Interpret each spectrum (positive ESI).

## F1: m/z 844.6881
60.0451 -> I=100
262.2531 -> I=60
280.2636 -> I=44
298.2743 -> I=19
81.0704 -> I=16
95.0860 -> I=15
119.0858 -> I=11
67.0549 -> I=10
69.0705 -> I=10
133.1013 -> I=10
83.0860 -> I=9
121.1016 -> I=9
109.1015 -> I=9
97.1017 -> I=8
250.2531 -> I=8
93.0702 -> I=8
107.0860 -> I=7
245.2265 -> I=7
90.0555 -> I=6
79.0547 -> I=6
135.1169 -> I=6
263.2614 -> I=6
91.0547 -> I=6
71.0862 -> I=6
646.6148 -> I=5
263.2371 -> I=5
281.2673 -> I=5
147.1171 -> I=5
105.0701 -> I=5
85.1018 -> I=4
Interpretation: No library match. No formula scored well. Low-mass fragments fit 119.0858 C9H11+, 109.1015 C8H13+, 107.0860 C8H11+, 97.1017 C7H13+, 95.0860 C7H11+, 93.0702 C7H9+, 91.0547 C7H7+, 90.0555 C3H8NO2+, 83.0860 C6H11+, 81.0704 C6H9+, 79.0547 C6H7+, 71.0862 C5H11+, 69.0705 C5H9+, 67.0549 C5H7+, 60.0451 C2H6NO+. It comes off at 8.0 min.

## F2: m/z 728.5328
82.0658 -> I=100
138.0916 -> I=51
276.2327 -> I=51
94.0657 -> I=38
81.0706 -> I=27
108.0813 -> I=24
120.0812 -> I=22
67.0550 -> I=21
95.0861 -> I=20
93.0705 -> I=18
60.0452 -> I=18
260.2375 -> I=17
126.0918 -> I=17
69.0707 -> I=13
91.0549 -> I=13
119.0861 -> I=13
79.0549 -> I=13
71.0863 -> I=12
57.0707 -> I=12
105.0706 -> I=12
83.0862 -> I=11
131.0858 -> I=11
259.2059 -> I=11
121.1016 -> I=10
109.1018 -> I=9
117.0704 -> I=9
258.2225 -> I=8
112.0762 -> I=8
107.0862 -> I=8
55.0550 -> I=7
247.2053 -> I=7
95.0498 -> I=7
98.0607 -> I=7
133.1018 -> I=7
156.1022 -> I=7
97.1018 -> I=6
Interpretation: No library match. No formula scored well. Low-mass fragments fit 156.1022 C8H14NO2+, 138.0916 C8H12NO+, 131.0858 C10H11+, 126.0918 C7H12NO+, 120.0812 C8H10N+, 119.0861 C9H11+, 117.0704 C9H9+, 112.0762 C6H10NO+, 109.1018 C8H13+, 108.0813 C7H10N+, 107.0862 C8H11+, 105.0706 C8H9+, 98.0607 C5H8NO+, 97.1018 C7H13+, 95.0861 C7H11+, 95.0498 C6H7O+, 94.0657 C6H8N+, 93.0705 C7H9+, 91.0549 C7H7+, 83.0862 C6H11+, 82.0658 C5H8N+, 81.0706 C6H9+, 79.0549 C6H7+, 71.0863 C5H11+, 69.0707 C5H9+, 67.0550 C5H7+. It comes off at 8.0 min.

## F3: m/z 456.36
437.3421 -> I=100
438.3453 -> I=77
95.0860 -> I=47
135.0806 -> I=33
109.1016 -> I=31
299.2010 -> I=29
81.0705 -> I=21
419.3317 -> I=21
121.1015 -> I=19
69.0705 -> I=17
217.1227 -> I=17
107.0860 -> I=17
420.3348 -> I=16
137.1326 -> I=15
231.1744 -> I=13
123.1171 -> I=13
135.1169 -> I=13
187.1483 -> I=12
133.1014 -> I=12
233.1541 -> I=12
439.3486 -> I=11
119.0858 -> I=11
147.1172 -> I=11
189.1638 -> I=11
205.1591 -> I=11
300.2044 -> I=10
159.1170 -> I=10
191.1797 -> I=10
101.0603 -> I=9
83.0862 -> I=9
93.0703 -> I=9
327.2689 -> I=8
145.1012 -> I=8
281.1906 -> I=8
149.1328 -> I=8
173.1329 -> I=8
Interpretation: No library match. No formula scored well. Low-mass fragments fit 173.1329 C13H17+, 159.1170 C12H15+, 149.1328 C11H17+, 147.1172 C11H15+, 145.1012 C11H13+, 137.1326 C10H17+, 135.0806 C9H11O+, 119.0858 C9H11+, 109.1016 C8H13+, 107.0860 C8H11+, 101.0603 C5H9O2+, 95.0860 C7H11+, 93.0703 C7H9+, 83.0862 C6H11+, 81.0705 C6H9+, 69.0705 C5H9+. It comes off at 8.0 min.

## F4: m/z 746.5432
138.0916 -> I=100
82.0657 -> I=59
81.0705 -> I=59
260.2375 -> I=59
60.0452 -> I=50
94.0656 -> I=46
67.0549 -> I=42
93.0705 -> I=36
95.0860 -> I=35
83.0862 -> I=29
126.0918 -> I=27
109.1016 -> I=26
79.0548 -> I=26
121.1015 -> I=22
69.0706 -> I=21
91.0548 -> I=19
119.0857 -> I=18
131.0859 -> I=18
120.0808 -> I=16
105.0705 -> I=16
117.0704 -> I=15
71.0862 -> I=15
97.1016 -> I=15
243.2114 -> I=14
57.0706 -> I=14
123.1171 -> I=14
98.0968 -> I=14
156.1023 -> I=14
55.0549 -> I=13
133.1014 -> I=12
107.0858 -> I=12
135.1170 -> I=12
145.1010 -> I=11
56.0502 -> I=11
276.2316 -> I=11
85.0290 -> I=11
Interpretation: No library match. No formula scored well. Low-mass fragments fit 156.1023 C8H14NO2+, 145.1010 C11H13+, 138.0916 C8H12NO+, 131.0859 C10H11+, 126.0918 C7H12NO+, 120.0808 C8H10N+, 119.0857 C9H11+, 117.0704 C9H9+, 109.1016 C8H13+, 107.0858 C8H11+, 105.0705 C8H9+, 98.0968 C6H12N+, 97.1016 C7H13+, 95.0860 C7H11+, 94.0656 C6H8N+, 93.0705 C7H9+, 91.0548 C7H7+, 85.0290 C4H5O2+, 83.0862 C6H11+, 82.0657 C5H8N+, 81.0705 C6H9+, 79.0548 C6H7+, 71.0862 C5H11+, 69.0706 C5H9+, 67.0549 C5H7+, 57.0706 C4H9+, 56.0502 C3H6N+, 55.0549 C4H7+. It comes off at 8.0 min.

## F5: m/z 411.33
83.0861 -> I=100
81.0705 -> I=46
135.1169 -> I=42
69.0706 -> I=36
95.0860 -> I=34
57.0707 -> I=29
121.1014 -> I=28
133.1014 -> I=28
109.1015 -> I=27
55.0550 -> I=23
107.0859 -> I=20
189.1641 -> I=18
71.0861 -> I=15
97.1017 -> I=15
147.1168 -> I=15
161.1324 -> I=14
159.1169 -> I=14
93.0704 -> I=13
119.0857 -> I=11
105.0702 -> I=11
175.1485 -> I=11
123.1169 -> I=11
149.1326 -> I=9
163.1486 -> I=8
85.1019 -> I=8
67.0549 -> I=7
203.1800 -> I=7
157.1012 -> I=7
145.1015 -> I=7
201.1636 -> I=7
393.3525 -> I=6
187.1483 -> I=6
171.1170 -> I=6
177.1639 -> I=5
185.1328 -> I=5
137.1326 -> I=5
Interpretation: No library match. No formula scored well. Low-mass fragments fit 171.1170 C13H15+, 163.1486 C12H19+, 161.1324 C12H17+, 159.1169 C12H15+, 157.1012 C12H13+, 149.1326 C11H17+, 147.1168 C11H15+, 145.1015 C11H13+, 137.1326 C10H17+, 119.0857 C9H11+, 109.1015 C8H13+, 107.0859 C8H11+, 105.0702 C8H9+, 97.1017 C7H13+, 95.0860 C7H11+, 93.0704 C7H9+, 85.1019 C6H13+, 83.0861 C6H11+, 81.0705 C6H9+, 71.0861 C5H11+, 69.0706 C5H9+, 67.0549 C5H7+, 57.0707 C4H9+, 55.0550 C4H7+. It comes off at 8.0 min.

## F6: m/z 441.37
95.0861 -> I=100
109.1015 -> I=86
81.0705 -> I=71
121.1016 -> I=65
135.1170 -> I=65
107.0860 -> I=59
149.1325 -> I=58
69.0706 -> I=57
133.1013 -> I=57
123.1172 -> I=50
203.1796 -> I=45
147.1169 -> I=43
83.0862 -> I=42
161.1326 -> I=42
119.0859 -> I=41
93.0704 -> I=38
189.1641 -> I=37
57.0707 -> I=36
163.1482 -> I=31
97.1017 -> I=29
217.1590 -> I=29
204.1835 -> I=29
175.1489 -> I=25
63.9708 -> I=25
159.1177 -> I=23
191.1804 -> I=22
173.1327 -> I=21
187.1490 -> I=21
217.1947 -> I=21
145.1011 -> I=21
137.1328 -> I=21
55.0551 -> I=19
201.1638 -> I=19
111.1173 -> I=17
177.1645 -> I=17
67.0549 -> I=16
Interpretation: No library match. No formula scored well. Low-mass fragments fit 173.1327 C13H17+, 163.1482 C12H19+, 161.1326 C12H17+, 159.1177 C12H15+, 149.1325 C11H17+, 147.1169 C11H15+, 145.1011 C11H13+, 137.1328 C10H17+, 119.0859 C9H11+, 111.1173 C8H15+, 109.1015 C8H13+, 107.0860 C8H11+, 97.1017 C7H13+, 95.0861 C7H11+, 93.0704 C7H9+, 83.0862 C6H11+, 81.0705 C6H9+, 69.0706 C5H9+, 67.0549 C5H7+. It comes off at 8.0 min.

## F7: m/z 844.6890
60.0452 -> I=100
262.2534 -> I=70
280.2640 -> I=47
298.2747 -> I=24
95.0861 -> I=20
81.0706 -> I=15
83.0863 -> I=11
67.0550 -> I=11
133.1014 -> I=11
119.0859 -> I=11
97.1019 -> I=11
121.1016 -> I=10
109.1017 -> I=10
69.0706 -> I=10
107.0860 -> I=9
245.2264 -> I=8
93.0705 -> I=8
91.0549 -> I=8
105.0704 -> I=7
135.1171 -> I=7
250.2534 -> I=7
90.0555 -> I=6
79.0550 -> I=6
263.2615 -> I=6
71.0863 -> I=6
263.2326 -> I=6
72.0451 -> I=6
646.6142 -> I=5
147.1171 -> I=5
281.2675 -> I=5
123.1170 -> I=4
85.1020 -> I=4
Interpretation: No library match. No formula scored well. Low-mass fragments fit 119.0859 C9H11+, 109.1017 C8H13+, 107.0860 C8H11+, 105.0704 C8H9+, 97.1019 C7H13+, 95.0861 C7H11+, 93.0705 C7H9+, 91.0549 C7H7+, 90.0555 C3H8NO2+, 83.0863 C6H11+, 81.0706 C6H9+, 79.0550 C6H7+, 72.0451 C3H6NO+, 71.0863 C5H11+, 69.0706 C5H9+, 67.0550 C5H7+. It comes off at 8.0 min.

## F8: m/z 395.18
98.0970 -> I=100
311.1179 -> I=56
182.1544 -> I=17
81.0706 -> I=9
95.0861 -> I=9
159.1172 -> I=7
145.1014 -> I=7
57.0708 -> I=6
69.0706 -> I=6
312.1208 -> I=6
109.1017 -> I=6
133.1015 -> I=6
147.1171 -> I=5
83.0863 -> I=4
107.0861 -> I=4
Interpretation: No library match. No formula scored well. Low-mass fragments fit 159.1172 C12H15+, 145.1014 C11H13+, 109.1017 C8H13+, 98.0970 C6H12N+, 95.0861 C7H11+, 81.0706 C6H9+, 69.0706 C5H9+. It comes off at 8.0 min.

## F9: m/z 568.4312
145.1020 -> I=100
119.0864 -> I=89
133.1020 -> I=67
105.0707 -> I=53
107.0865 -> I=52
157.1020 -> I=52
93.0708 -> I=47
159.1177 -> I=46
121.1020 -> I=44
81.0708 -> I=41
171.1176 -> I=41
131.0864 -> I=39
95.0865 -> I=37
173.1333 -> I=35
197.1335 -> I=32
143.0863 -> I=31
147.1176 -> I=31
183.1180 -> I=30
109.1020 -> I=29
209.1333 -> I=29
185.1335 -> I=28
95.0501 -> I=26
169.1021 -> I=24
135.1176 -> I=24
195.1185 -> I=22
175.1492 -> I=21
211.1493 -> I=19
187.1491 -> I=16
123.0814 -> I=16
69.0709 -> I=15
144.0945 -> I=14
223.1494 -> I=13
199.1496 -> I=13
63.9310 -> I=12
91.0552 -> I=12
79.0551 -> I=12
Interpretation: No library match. No formula scored well. Low-mass fragments fit 173.1333 C13H17+, 171.1176 C13H15+, 169.1021 C13H13+, 159.1177 C12H15+, 157.1020 C12H13+, 147.1176 C11H15+, 145.1020 C11H13+, 143.0863 C11H11+, 131.0864 C10H11+, 119.0864 C9H11+, 109.1020 C8H13+. It comes off at 8.1 min.

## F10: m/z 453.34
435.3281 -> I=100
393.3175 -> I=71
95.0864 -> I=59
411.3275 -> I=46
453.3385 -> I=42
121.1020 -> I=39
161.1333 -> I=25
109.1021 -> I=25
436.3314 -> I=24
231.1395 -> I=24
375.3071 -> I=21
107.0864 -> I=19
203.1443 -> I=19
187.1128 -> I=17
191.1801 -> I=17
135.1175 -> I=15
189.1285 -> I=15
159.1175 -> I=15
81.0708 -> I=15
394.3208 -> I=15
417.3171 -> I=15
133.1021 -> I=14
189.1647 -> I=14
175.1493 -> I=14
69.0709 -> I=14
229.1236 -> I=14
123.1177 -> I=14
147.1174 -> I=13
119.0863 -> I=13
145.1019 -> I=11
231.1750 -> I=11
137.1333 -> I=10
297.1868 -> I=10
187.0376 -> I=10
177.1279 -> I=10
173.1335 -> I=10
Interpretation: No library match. No formula scored well. Low-mass fragments fit 161.1333 C12H17+, 159.1175 C12H15+, 147.1174 C11H15+, 145.1019 C11H13+, 137.1333 C10H17+, 119.0863 C9H11+, 107.0864 C8H11+. It comes off at 8.1 min.

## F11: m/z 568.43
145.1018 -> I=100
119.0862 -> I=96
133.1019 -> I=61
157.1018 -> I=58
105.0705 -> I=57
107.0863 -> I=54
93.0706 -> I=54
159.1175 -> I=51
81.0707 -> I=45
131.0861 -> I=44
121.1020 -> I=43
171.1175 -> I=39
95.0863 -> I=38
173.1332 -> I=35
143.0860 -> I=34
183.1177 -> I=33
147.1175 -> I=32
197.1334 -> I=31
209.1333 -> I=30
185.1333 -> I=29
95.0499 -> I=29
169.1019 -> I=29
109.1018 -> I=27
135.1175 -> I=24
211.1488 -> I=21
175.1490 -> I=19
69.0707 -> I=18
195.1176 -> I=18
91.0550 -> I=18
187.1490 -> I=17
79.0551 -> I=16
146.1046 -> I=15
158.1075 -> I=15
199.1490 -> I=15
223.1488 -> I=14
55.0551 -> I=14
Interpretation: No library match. No formula scored well. Low-mass fragments fit 173.1332 C13H17+, 171.1175 C13H15+, 169.1019 C13H13+, 159.1175 C12H15+, 157.1018 C12H13+, 147.1175 C11H15+, 145.1018 C11H13+, 143.0860 C11H11+, 131.0861 C10H11+, 119.0862 C9H11+, 109.1018 C8H13+, 107.0863 C8H11+, 105.0705 C8H9+, 95.0863 C7H11+, 95.0499 C6H7O+, 93.0706 C7H9+, 91.0550 C7H7+. It comes off at 8.1 min.

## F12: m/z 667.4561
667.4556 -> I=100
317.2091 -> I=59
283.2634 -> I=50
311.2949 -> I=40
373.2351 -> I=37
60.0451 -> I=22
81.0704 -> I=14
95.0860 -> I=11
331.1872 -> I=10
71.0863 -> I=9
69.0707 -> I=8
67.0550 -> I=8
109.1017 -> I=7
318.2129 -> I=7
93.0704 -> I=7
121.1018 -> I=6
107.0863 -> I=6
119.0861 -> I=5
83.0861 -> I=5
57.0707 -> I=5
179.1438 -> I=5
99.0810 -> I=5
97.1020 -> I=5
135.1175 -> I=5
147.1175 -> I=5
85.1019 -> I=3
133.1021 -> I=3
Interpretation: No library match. No formula scored well. Low-mass fragments fit 147.1175 C11H15+, 119.0861 C9H11+, 109.1017 C8H13+, 107.0863 C8H11+, 99.0810 C6H11O+, 97.1020 C7H13+, 95.0860 C7H11+, 93.0704 C7H9+, 83.0861 C6H11+, 81.0704 C6H9+, 71.0863 C5H11+, 67.0550 C5H7+, 60.0451 C2H6NO+. It comes off at 8.1 min.

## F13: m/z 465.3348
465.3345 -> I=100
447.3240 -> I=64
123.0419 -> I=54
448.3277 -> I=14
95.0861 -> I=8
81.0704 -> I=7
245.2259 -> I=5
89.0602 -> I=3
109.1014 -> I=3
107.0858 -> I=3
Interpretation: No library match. No formula scored well. Low-mass fragments fit 95.0861 C7H11+, 89.0602 C4H9O2+, 81.0704 C6H9+. It comes off at 8.1 min.

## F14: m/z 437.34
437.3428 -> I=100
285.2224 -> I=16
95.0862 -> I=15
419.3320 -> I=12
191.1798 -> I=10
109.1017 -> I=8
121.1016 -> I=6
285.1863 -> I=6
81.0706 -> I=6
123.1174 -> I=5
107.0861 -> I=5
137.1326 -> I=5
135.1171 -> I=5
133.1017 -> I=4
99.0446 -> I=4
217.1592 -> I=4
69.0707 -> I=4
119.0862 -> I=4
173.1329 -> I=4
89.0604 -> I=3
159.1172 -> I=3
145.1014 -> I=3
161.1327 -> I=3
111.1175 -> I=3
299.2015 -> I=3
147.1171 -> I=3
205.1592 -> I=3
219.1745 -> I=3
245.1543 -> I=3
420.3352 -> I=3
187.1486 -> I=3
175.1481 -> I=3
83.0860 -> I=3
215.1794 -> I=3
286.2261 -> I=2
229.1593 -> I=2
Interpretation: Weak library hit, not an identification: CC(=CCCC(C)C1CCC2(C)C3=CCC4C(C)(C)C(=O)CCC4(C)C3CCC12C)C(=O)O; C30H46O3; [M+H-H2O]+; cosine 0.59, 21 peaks. No formula scored well. Low-mass fragments fit 173.1329 C13H17+, 161.1327 C12H17+, 159.1172 C12H15+, 147.1171 C11H15+, 145.1014 C11H13+, 137.1326 C10H17+, 119.0862 C9H11+, 111.1175 C8H15+, 109.1017 C8H13+, 107.0861 C8H11+, 99.0446 C5H7O2+, 95.0862 C7H11+, 89.0604 C4H9O2+, 83.0860 C6H11+, 81.0706 C6H9+, 69.0707 C5H9+. It comes off at 8.1 min.

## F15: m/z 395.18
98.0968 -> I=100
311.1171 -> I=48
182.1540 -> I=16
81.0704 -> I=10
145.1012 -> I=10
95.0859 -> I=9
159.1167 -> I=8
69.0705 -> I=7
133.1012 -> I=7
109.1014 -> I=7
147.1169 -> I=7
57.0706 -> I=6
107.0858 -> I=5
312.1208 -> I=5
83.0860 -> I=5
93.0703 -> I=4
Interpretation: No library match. No formula scored well. Low-mass fragments fit 159.1167 C12H15+, 147.1169 C11H15+, 145.1012 C11H13+, 109.1014 C8H13+, 107.0858 C8H11+, 98.0968 C6H12N+, 95.0859 C7H11+, 81.0704 C6H9+, 69.0705 C5H9+, 57.0706 C4H9+. It comes off at 8.1 min.

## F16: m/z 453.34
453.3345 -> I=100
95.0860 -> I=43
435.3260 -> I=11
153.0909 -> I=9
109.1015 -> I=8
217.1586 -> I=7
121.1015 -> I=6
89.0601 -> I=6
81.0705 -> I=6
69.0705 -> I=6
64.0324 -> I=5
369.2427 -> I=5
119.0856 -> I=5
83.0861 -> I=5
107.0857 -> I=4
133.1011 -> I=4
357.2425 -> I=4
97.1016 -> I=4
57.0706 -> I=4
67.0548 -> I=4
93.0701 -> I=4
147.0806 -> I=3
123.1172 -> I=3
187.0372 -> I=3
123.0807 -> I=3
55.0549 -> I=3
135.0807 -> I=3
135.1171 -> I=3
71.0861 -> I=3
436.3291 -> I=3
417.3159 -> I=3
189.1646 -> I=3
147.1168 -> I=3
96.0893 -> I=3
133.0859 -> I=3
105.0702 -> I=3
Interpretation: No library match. No formula scored well. Low-mass fragments fit 147.1168 C11H15+, 135.0807 C9H11O+, 123.0807 C8H11O+, 119.0856 C9H11+, 109.1015 C8H13+, 107.0857 C8H11+, 105.0702 C8H9+, 97.1016 C7H13+, 95.0860 C7H11+, 93.0701 C7H9+, 89.0601 C4H9O2+, 83.0861 C6H11+, 81.0705 C6H9+, 71.0861 C5H11+, 69.0705 C5H9+, 67.0548 C5H7+, 57.0706 C4H9+, 55.0549 C4H7+. It comes off at 8.1 min.

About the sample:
Organism or sample type: Euphorbiaceae
Instrument: Q-Exactive Plus
Preparation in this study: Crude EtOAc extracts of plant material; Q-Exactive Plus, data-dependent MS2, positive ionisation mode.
Method: Q-Exactive Plus, ddMS2, positive mode
Material: plant crude extract
Extract: ethyl acetate
Setting: New Caledonia
Project: New Caledonian Euphorbiaceae part1
MassIVE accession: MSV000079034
